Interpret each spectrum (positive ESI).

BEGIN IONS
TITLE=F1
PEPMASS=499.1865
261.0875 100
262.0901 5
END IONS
Ion formula probably C16H36N4NaO8S2+. (p = 0.89).

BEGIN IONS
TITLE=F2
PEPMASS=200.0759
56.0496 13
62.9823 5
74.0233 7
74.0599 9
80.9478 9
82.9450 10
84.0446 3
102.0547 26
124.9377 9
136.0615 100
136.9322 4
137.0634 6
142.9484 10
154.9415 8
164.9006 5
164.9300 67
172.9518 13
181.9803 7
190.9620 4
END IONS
Small ions: 136.0615 C5H6N5+, 56.0496 C3H6N+. Often a marker: 136.0615 (protonated adenine); isomers are possible. No confident formula. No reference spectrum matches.

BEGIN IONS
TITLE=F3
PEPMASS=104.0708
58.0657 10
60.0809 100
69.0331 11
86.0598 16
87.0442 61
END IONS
Tentatively gamma-Aminobutyric acid, NCCCC(=O)O (C4H9NO2, [M+H]+). (p = 0.58).
Peaks: 87.0442 C4H7O2+ (NH3 lost) | 86.0598 C4H8NO+ (H2O lost) | 69.0331 C4H5O+ (H2O + NH3 lost) | 60.0809 C3H10N+ (CO2 lost) | 58.0657 C3H8N+ (CH2O2 lost)
Chance of each structure for C4H9NO2 [M+H]+: gamma-Aminobutyric acid, NCCCC(=O)O, p=0.58 | 3-Aminobutanoic acid, CC(N)CC(=O)O, p=0.04 | other, p=0.38

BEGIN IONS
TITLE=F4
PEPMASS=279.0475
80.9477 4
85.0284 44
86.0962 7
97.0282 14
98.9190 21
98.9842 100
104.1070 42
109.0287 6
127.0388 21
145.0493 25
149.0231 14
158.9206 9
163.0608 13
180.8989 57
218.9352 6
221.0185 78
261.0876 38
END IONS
Neutral losses: C6H12O6 to 98.9842. Small ions: 145.0493 C6H9O4+, 127.0388 C6H7O3+, 109.0287 C6H5O2+, 97.0282 C5H5O2+, 85.0284 C4H5O2+. No confident formula. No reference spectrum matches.

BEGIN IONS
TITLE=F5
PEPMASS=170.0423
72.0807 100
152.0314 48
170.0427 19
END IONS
Ion formula probably C5H9NNaO4+. This scan alone may not settle the call.

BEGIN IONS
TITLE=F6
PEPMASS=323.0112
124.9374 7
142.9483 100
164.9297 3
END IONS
Likely inorganic or metal-containing ion. (p = 0.80).

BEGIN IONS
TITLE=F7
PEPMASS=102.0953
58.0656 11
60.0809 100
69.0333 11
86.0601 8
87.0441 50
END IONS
No confident formula. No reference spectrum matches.

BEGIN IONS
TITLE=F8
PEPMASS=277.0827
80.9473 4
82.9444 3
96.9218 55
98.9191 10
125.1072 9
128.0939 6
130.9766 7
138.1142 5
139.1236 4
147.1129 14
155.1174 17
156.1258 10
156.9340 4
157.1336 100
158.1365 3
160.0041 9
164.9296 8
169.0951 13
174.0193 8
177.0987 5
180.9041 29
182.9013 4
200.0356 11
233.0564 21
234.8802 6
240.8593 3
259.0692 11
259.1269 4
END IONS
No confident formula. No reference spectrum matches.

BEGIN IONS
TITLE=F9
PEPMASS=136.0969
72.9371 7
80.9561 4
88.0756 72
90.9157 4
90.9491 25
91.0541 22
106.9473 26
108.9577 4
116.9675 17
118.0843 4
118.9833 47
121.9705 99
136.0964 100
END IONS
Ion formula probably C5H14NO3+.

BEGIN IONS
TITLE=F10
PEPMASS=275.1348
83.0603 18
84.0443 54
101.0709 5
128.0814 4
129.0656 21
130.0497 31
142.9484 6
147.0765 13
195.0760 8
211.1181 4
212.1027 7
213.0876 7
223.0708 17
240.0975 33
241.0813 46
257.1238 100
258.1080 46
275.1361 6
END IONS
[M+H]+ of C10H18N4O5; a weak lead is H-Gln-Gln-OH, NC(=O)CCC(N)C(=O)NC(CCC(N)=O)C(=O)O or something close to it. Class: Carboxylic acids and derivatives. (p = 0.50).
Peaks: 275.1361 C10H19N4O5+ (precursor) | 258.1080 C10H16N3O5+ (NH3 lost) | 257.1238 C10H17N4O4+ (H2O lost) | 240.0975 C10H14N3O4+ (H2O + NH3 lost) | 213.0876 C9H13N2O4+ (CH6N2O lost) | 212.1027 C9H14N3O3+ (CH5NO2 lost) | 195.0760 C9H11N2O3+ (CH8N2O2 lost) | 147.0765 C5H11N2O3+ (C5H8N2O2 lost) | 130.0497 C5H8NO3+ (C5H11N3O2 lost) | 129.0656 C5H9N2O2+ (C5H10N2O3 lost) | 128.0814 C5H10N3O+ (C5H9NO4 lost) | 101.0709 C4H9N2O+ (C6H10N2O4 lost) | 84.0443 C4H6NO+ (C6H13N3O4 lost) | 83.0603 C4H7N2+ (C6H12N2O5 lost)
Chance of each structure for C10H18N4O5 [M+H]+: H-Gln-Gln-OH, NC(=O)CCC(N)C(=O)NC(CCC(N)=O)C(=O)O, p=0.42 | other, p=0.58

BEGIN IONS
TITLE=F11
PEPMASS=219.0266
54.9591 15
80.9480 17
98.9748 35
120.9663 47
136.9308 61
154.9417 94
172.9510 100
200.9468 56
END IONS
Likely inorganic or metal-containing ion. (p = 0.80).

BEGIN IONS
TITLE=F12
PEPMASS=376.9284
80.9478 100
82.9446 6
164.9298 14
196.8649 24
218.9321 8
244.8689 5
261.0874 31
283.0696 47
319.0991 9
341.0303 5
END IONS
Likely inorganic or metal-containing ion. (p = 0.80).

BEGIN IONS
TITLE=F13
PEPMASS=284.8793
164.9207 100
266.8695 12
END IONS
Likely inorganic or metal-containing ion. (p = 0.80).

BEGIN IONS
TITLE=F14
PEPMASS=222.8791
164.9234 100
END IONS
Likely inorganic or metal-containing ion. (p = 0.80).

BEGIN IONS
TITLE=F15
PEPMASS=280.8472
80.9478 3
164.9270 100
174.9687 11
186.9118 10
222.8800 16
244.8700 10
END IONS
Likely inorganic or metal-containing ion. (p = 0.80).

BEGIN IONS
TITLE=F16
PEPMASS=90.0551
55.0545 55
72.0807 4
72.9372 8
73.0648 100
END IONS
Ion formula probably C3H8NO2+. Much of the strong signal is not assigned to this ion.

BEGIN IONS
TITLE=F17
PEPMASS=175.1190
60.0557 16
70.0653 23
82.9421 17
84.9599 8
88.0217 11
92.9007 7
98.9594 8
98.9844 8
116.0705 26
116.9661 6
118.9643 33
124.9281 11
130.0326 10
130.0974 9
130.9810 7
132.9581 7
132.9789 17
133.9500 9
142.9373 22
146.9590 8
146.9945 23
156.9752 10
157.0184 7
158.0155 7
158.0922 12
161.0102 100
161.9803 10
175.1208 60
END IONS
Neutral losses: NH3 to 158.0922. Small ions: 158.0922 C6H12N3O2+, 130.0974 C5H12N3O+, 116.0705 C5H10NO2+, 70.0653 C4H8N+. Often a marker: 70.0653 (proline immonium); isomers are possible. No confident formula. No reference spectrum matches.

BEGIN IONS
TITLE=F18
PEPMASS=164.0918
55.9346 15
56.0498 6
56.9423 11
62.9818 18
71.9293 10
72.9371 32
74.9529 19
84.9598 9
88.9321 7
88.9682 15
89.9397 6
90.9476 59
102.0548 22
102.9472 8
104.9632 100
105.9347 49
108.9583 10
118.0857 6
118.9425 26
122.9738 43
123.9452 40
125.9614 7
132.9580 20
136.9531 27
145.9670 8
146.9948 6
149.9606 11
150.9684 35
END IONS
Likely inorganic or metal-containing ion. (p = 0.80).

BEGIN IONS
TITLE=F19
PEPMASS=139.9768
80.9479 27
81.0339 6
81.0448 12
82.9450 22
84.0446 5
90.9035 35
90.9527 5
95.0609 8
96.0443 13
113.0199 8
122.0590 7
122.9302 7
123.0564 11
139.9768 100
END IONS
No confident formula. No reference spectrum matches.
